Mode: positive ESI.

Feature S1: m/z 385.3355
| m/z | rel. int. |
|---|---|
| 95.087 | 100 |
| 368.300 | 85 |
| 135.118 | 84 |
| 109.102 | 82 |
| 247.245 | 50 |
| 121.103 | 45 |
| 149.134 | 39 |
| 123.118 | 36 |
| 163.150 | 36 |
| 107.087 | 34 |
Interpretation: Small ions: 163.150 C12H19+, 149.134 C11H17+, 135.118 C10H15+, 123.118 C9H15+, 121.103 C9H13+, 109.102 C8H13+, 107.087 C8H11+, 95.087 C7H11+. Candidate ion formulas, none certain: C24H41N4+, score 0.08. Elutes at 28.3 min.

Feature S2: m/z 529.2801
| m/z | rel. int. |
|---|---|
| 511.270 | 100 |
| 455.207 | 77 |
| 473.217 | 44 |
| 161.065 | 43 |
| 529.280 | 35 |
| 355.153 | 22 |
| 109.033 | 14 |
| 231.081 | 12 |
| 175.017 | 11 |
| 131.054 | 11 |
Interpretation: Losses from the precursor: H2O to 511.270, C4H8 to 473.217. Candidate ion formulas, none certain: C29H41N2O5S+, score 0.10. Elutes at 27.7 min.

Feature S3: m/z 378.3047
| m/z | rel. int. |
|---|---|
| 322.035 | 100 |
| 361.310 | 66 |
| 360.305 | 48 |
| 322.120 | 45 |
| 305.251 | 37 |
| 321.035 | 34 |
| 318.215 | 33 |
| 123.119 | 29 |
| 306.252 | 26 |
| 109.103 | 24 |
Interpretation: Tentative composition C23H40NO3+. This ion alone may not settle the call. Elutes at 23.4 min.

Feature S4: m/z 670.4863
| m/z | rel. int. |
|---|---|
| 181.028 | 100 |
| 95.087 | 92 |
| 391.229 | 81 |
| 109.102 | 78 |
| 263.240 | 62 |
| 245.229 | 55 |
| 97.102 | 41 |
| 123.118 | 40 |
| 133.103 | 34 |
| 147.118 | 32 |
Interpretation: Candidate ion formulas, none certain: C37H69NO7P+, score 0.59. Top candidate: [M+H]+ of C37H68NO7P. Assuming C37H69NO7P+: fragments: 391.229 C19H36O6P+, 263.240 C18H31O+, 245.229 C18H29+, 181.028 C5H10O5P+, 147.118 C11H15+, 133.103 C10H13+, 123.118 C9H15+, 109.102 C8H13+, 97.102 C7H13+, 95.087 C7H11+. Elutes at 25.7 min.

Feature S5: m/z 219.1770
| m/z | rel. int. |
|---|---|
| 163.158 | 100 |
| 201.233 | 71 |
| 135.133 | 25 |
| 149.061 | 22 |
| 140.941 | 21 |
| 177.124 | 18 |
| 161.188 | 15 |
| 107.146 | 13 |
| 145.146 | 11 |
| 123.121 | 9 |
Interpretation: Unassigned. Elutes at 22.9 min.

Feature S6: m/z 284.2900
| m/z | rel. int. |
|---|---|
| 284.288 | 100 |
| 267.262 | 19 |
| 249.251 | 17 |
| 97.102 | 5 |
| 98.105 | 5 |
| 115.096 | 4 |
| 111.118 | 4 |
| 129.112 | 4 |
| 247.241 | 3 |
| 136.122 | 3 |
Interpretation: No confident match or formula. Elutes at 31.3 min.

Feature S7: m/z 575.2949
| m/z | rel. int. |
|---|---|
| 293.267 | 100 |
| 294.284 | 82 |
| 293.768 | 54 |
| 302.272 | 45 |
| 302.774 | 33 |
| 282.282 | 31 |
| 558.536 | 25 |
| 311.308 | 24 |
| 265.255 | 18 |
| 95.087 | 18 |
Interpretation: Small ions: 95.087 C7H11+. Elutes at 32.9 min.

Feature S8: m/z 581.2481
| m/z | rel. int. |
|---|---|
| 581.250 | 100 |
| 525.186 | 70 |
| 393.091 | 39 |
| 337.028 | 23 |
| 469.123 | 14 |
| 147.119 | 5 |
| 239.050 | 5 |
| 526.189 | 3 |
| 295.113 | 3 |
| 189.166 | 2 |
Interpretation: Losses from the precursor: C4H8 to 525.186. Small ions: 147.119 C11H15+. Elutes at 29.4 min.

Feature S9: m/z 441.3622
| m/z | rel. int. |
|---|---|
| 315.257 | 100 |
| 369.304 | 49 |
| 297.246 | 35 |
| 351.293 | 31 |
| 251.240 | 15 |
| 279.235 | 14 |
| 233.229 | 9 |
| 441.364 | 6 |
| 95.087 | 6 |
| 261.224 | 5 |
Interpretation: Candidate ion formulas, none certain: C26H49O5+, score 0.88. Top candidate: [M+H]+ of C26H48O5. Assuming C26H49O5+: peaks explained: 369.304 C22H41O4+, 351.293 C22H39O3+, 315.257 C18H35O4+, 297.246 C18H33O3+, 279.235 C18H31O2+, 251.240 C17H31O+, 233.229 C17H29+, 95.087 C7H11+. Elutes at 26.8 min.

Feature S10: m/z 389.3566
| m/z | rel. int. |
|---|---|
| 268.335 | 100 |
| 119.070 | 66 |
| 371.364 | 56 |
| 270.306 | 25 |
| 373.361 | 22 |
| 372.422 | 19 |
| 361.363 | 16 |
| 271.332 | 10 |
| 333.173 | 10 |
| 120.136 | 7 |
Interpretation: The ion is C25H45N2O+. This scan alone may not settle the call. Elutes at 33.7 min.

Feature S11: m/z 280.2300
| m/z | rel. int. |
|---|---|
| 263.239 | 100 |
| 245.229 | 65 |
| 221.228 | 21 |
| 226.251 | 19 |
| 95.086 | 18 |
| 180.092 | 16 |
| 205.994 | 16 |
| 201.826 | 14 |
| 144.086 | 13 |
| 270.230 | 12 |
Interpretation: Tentative composition C17H30NO2+. Elutes at 30.7 min.

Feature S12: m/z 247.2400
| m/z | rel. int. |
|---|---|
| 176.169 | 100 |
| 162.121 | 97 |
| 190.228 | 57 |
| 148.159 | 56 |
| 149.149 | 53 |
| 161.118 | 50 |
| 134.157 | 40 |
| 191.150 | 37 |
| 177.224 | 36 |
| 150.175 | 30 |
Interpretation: Unknown. Elutes at 25.9 min.

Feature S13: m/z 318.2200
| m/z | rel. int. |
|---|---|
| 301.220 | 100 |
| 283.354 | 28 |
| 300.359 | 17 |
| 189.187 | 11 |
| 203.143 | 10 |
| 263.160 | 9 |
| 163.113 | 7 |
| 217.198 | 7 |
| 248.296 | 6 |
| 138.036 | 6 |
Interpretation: Candidate ion formulas, none certain: C18H28N3O2+, score 0.18; C16H33NO3P+, score 0.10. Elutes at 26.1 min.

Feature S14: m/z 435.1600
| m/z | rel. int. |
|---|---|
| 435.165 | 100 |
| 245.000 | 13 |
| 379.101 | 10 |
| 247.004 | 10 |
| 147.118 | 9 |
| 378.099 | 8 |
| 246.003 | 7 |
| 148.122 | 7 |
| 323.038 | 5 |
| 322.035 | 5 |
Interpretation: Small ions: 147.118 C11H15+. Elutes at 25.9 min.

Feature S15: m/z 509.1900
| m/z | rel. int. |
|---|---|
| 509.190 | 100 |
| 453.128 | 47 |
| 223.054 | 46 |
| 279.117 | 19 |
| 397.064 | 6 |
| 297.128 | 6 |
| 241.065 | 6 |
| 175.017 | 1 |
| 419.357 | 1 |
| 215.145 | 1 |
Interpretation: Reads as metal adduct ion. Confidence 0.66. Elutes at 32.2 min.

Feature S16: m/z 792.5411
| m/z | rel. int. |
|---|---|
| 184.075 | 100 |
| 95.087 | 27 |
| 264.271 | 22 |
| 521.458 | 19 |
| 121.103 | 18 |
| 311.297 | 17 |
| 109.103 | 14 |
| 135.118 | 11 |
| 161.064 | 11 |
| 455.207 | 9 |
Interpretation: Small ions: 135.118 C10H15+, 121.103 C9H13+, 109.103 C8H13+, 95.087 C7H11+. Elutes at 33.1 min.

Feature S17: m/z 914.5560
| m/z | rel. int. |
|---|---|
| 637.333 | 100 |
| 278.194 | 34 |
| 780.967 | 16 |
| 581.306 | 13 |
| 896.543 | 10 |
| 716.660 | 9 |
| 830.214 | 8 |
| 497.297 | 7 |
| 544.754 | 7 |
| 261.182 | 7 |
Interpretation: Tentative composition C47H80NO16+. Confidence 0.57. Elutes at 25.6 min.
Peak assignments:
- 896.543: C47H78NO15+ loss of H2O
- 637.333: C33H49O12+
- 581.306: C23H49O16+
- 497.297: C30H41O6+
- 278.194: C20H24N+

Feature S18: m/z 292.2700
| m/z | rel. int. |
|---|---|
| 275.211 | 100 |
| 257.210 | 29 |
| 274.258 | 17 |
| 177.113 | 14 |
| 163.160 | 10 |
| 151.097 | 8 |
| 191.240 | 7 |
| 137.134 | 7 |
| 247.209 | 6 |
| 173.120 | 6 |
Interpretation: Not annotated. Elutes at 23.4 min.

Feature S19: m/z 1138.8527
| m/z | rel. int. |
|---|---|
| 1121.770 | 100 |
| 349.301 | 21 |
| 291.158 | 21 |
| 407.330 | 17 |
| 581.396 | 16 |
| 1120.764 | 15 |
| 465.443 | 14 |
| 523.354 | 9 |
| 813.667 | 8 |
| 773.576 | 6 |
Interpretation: Tentative composition C57H120NO20+. This scan alone may not settle the call. Some main peaks are unassigned, so the spectrum may be mixed. Elutes at 23.9 min.

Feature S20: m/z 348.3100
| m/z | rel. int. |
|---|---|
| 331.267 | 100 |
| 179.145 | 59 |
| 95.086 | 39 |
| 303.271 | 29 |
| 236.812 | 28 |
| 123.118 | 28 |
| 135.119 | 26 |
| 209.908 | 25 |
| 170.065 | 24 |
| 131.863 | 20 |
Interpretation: Small ions: 135.119 C10H15+, 123.118 C9H15+, 95.086 C7H11+. Elutes at 32.1 min.

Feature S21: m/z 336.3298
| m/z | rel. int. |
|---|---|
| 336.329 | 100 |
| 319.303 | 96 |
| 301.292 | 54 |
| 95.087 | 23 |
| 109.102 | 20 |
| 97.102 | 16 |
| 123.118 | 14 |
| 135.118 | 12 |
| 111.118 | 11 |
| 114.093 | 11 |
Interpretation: The ion is C22H42NO+. Confidence 0.99. Elutes at 24.4 min.
Peak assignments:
- 336.329: precursor
- 319.303: C22H39O+ loss of NH3
- 301.292: C22H37+ loss of H2O + NH3
- 135.118: C10H15+
- 123.118: C9H15+
- 114.093: C6H12NO+
- 111.118: C8H15+
- 109.102: C8H13+
- 97.102: C7H13+
- 95.087: C7H11+

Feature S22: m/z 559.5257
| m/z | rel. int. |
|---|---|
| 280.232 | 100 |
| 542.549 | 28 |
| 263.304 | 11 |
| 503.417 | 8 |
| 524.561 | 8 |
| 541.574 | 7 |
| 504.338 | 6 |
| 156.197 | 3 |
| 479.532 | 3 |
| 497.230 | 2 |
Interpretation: Candidate ion formulas, none certain: C36H67N2O2+, score 0.16. Elutes at 27.7 min.

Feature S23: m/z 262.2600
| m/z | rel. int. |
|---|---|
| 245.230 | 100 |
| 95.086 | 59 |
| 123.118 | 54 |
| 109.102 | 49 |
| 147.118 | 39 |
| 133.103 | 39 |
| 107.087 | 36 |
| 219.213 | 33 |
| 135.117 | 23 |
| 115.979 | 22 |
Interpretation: Not annotated. Elutes at 27.0 min.

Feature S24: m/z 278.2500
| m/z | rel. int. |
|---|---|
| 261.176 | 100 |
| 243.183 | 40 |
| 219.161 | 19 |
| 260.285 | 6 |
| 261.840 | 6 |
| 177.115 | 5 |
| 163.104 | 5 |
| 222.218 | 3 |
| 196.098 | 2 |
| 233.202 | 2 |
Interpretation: The ion is C18H32NO+. This scan alone may not settle the call. Some main peaks are unassigned, so the spectrum may be mixed. Elutes at 26.5 min.

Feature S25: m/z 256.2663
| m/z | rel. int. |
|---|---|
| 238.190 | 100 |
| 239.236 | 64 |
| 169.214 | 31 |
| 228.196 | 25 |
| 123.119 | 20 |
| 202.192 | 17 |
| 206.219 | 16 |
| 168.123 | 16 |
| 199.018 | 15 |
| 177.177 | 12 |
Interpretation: No annotation. Elutes at 27.0 min.

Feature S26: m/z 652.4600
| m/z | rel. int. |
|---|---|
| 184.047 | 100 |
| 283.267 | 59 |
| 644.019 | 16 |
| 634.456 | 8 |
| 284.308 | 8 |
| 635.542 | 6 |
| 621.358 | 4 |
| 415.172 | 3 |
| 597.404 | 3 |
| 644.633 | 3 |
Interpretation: Tentative composition C33H67NO9P+. Elutes at 26.8 min.

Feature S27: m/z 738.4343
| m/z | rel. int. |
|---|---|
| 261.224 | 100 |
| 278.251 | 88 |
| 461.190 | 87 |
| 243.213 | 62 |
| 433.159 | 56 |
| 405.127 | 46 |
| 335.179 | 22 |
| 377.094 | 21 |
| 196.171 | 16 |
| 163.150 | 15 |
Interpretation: Small ions: 163.150 C12H19+. Elutes at 23.0 min.

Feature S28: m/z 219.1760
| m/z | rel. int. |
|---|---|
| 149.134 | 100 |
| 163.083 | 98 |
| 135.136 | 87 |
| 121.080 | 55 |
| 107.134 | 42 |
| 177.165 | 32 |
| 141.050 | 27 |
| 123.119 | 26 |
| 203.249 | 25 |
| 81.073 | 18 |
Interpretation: Tentative composition C15H23O+. Some main peaks are unassigned, so the spectrum may be mixed. Elutes at 28.5 min.

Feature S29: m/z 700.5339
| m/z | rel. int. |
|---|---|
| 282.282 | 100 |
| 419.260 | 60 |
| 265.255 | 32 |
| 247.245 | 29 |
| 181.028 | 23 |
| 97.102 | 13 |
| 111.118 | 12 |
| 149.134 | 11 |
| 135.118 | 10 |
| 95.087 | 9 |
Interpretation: Candidate ion formulas, none certain: C39H75NO7P+, score 0.64. Top candidate: [M+H]+ of C39H74NO7P. Assuming C39H75NO7P+: fragment formulas: 419.260 C21H40O6P+, 282.282 C18H36NO+, 265.255 C18H33O+, 247.245 C18H31+, 181.028 C5H10O5P+, 149.134 C11H17+, 135.118 C10H15+, 111.118 C8H15+, 97.102 C7H13+, 95.087 C7H11+. Elutes at 32.9 min.

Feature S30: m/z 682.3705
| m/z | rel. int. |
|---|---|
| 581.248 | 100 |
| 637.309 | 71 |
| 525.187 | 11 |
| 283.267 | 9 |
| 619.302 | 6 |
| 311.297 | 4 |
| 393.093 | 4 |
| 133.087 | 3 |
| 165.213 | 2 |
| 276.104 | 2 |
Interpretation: Candidate ion formulas, none certain: C31H56NO15+, score 0.29. Elutes at 34.1 min.

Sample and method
Organism: Mus musculus
Instrument: LTQ Orbitrap Velos
Preparation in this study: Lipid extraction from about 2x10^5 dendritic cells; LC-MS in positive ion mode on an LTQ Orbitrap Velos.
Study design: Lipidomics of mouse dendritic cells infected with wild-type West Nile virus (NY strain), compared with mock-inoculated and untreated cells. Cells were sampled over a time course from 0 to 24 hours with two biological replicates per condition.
Treatment: mock inoculum
Time: 4 h
Method: lipidomics, positive mode, LTQ Orbitrap Velos
Material: dendritic cells
Study: Mouse dendritic cell lipidome response to wild-type West Nile virus (WNV-NY)
Repository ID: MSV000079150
